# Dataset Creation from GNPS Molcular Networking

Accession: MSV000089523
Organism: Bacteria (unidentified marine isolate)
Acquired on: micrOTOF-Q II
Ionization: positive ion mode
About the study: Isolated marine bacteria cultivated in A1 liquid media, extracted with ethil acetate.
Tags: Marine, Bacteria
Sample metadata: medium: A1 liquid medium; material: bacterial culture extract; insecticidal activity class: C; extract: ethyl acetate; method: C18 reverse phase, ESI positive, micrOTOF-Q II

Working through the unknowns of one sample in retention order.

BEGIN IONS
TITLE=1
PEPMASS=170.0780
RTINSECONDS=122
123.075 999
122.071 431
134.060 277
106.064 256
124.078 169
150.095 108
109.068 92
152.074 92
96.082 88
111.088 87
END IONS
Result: No formula scored well. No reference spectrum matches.

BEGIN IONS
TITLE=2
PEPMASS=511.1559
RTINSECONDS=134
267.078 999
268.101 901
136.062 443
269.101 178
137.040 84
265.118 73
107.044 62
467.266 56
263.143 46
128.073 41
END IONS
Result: Candidate ion formulas, none certain: C22H27N2O12+ (score 0.16, explains 84%). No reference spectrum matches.

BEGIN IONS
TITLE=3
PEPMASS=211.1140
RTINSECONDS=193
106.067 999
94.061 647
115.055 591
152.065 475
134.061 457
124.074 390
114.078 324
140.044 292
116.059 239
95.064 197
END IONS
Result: No formula scored well. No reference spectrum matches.

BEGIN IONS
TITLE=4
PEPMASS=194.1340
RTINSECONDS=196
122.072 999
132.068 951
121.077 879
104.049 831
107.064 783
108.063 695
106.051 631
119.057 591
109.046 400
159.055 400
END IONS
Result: No formula scored well. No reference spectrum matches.

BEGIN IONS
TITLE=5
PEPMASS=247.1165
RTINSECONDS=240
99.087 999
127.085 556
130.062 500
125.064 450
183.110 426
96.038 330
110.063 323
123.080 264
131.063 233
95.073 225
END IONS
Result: No formula scored well. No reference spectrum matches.

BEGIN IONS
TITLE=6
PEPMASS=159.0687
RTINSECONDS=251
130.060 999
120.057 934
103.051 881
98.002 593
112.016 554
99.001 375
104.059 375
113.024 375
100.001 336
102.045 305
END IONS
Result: No formula scored well. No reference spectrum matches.

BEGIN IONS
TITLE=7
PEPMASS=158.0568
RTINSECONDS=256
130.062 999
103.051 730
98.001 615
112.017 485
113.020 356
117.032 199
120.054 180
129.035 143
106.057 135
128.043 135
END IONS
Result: Mass differences fit CO to 130.062. Candidate ion formulas, none certain: C5H8N3O3+ (score 0.32, explains 56%). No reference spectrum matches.

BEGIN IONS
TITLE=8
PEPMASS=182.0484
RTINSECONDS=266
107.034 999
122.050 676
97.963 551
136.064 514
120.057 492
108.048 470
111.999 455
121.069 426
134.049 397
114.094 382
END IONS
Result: [M+H]+ of C6H7N5S; best candidate, uncertain: 6-Methylthioguanine, CSc1nc(N)nc2[nH]cnc12. Much of the strong signal is not assigned to this ion.
